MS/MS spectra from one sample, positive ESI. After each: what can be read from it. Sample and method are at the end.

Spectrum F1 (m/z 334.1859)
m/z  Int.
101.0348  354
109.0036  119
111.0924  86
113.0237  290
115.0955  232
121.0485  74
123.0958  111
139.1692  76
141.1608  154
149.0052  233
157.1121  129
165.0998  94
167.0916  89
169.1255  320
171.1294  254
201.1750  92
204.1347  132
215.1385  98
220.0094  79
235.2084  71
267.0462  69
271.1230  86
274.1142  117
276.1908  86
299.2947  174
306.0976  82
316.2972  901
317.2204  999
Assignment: Small ions: 167.0916 C6H15O5+, 113.0237 C5H5O3+, 101.0348 C3H5N2O2+. No formula scored well. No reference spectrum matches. It comes off at 586 s.

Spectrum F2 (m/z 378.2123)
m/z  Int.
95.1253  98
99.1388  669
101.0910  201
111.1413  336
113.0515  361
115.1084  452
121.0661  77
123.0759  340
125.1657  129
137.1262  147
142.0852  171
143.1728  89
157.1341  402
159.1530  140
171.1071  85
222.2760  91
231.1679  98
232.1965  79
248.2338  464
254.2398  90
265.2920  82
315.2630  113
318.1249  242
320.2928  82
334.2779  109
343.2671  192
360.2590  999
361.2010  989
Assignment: Tentative composition C17H32NO8+. This scan alone may not settle the call. It comes off at 591 s.

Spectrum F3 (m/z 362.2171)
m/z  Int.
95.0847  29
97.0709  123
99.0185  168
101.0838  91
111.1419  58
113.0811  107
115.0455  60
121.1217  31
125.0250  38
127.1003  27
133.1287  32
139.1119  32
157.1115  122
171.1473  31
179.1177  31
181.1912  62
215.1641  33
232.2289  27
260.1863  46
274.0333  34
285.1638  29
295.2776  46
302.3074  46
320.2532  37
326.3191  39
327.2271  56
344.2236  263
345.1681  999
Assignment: The ion is C17H32NO7+. This scan alone may not settle the call. It comes off at 592 s.

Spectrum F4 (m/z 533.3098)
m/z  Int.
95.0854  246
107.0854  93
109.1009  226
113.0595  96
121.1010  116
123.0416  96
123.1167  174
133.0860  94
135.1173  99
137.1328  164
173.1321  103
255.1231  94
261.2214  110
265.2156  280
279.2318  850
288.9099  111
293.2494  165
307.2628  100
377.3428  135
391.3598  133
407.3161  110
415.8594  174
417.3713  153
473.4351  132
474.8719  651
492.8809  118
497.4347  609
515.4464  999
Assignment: Small ions: 173.1321 C13H17+, 137.1328 C10H17+, 135.1173 C10H15+, 133.0860 C6H13O3+, 123.1167 C9H15+, 121.1010 C9H13+, 113.0595 C6H9O2+, 109.1009 C8H13+, 107.0854 C8H11+, 95.0854 C7H11+. No formula scored well. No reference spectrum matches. It comes off at 599 s.

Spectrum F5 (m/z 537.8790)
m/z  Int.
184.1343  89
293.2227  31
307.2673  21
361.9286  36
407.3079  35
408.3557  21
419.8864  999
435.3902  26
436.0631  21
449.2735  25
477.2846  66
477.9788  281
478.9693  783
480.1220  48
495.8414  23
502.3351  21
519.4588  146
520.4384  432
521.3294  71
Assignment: Likely inorganic or metal-containing ion. This scan alone may not settle the call. (p = 0.78). It comes off at 603 s.

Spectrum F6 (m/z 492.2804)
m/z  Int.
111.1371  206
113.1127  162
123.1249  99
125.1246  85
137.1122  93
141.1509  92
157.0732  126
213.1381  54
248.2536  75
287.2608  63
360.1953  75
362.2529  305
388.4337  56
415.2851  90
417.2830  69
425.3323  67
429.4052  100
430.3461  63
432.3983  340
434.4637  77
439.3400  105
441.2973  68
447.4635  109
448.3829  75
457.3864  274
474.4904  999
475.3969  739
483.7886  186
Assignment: The ion is C23H42NO10+. This scan alone may not settle the call. It comes off at 611 s.

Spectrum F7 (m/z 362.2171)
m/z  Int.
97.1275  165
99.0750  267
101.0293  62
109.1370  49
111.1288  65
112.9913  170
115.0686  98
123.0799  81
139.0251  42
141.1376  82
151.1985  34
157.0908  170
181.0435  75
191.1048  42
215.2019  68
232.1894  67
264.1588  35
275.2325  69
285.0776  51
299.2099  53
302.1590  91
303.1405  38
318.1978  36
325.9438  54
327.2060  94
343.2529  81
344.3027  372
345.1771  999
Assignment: The ion is C17H32NO7+. This scan alone may not settle the call. It comes off at 616 s.

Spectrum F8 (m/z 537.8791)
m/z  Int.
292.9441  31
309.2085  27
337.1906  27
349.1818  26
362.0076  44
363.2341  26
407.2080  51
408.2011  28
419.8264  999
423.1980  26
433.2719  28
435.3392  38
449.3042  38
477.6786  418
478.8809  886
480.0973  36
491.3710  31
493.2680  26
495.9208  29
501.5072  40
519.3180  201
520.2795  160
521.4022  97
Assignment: Likely inorganic or metal-containing ion. This scan alone may not settle the call. (p = 0.78). It comes off at 626 s.

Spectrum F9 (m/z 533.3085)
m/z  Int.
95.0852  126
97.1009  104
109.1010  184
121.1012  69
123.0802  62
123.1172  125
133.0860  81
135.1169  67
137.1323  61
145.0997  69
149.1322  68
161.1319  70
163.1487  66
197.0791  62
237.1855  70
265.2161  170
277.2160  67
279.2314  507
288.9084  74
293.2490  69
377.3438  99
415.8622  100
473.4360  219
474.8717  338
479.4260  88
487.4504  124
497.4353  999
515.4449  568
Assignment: Tentative composition C30H45O8+. This scan alone may not settle the call. It comes off at 635 s.

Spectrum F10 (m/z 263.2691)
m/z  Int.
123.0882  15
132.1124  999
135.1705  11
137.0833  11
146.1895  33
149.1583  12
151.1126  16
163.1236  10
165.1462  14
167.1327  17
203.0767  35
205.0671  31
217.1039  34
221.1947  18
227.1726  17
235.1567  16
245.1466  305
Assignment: Tentative composition C14H35N2O2+. This scan alone may not settle the call. Much of the strong signal is not assigned to this ion. It comes off at 637 s.

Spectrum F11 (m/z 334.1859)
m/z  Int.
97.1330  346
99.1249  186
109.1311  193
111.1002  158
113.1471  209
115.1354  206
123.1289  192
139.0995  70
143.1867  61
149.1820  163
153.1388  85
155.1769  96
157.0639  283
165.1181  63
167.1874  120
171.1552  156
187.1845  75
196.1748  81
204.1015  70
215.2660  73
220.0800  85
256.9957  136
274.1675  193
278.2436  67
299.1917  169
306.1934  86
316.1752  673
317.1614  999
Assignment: Losses from the precursor: H2O to 316.1752. Small ions: 153.1388 C9H17N2+. No formula scored well. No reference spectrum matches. It comes off at 639 s.

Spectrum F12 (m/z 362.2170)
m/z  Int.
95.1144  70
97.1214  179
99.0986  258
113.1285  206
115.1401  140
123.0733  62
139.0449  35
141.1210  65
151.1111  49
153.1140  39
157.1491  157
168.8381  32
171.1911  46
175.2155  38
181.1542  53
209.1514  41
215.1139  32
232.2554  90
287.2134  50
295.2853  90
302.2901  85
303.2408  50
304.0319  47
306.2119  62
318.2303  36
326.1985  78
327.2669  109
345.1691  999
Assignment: The ion is C17H32NO7+. This scan alone may not settle the call. It comes off at 640 s.

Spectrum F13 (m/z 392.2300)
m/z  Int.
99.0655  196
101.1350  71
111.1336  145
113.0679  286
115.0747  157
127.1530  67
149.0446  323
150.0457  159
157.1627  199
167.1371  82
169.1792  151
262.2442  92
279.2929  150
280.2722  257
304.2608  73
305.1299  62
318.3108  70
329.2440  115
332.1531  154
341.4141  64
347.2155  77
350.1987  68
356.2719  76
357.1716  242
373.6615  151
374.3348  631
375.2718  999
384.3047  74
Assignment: Small ions: 149.0446 C5H9O5+. No formula scored well. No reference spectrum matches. It comes off at 648 s.

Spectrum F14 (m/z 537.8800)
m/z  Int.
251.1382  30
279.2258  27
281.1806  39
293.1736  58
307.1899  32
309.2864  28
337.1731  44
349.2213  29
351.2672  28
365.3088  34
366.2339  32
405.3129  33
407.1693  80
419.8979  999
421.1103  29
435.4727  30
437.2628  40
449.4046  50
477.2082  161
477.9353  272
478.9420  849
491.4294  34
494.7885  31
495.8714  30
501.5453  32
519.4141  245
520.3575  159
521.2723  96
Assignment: Likely inorganic or metal-containing ion. This scan alone may not settle the call. (p = 0.78). It comes off at 652 s.

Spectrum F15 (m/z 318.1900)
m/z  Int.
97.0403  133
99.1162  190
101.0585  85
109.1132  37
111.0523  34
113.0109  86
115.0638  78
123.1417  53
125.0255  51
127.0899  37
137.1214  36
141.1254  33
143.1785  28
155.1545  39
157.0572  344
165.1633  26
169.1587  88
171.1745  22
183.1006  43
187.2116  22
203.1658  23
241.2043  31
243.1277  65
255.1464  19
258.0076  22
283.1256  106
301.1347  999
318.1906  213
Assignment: The ion is C15H28NO6+. This scan alone may not settle the call. Much of the strong signal is not assigned to this ion. It comes off at 663 s.

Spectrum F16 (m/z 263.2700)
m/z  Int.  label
95.0854  14
104.9921  115
109.0644  14
109.1009  28
113.0597  15
121.1010  21
123.0804  33
123.1166  32
132.1383  999  C7H18NO+
133.1012  22
135.1165  19
137.0961  33
146.1539  17
151.0761  16
151.1113  18
161.1323  16
175.1112  22
203.1067  32
203.1430  21
205.0851  18
217.1223  20
217.1595  27
221.1172  16
227.1436  17
245.1167  47
245.1533  78
245.1893  35
245.2264  83
Assignment: Tentative composition C14H35N2O2+. (p = 0.74). It comes off at 664 s.

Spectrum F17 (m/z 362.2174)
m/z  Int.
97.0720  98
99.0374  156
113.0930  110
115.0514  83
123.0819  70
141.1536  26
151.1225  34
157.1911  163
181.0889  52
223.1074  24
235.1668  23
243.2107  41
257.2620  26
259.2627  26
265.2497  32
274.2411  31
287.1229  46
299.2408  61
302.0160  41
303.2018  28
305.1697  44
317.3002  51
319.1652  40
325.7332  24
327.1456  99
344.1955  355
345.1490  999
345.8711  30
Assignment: The ion is C17H32NO7+. This scan alone may not settle the call. It comes off at 671 s.

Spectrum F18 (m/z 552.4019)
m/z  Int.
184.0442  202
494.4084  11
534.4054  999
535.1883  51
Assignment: Tentative composition C28H59NO7P+. Much of the strong signal is not assigned to this ion. It comes off at 673 s.

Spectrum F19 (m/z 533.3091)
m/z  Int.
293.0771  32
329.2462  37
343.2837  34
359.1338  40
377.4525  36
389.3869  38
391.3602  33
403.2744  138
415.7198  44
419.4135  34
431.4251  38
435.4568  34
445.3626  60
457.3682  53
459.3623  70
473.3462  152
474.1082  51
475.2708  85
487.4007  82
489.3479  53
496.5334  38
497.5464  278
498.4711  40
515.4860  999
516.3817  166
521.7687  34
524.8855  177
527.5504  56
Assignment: Tentative composition C28H46NaO8+. This scan alone may not settle the call. It comes off at 683 s.

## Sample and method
Sample origin: Homo sapiens
Acquired on: LTQ Velos ETD
Material: blood plasma
Method: LC-MS/MS lipidomics, positive mode
Clinical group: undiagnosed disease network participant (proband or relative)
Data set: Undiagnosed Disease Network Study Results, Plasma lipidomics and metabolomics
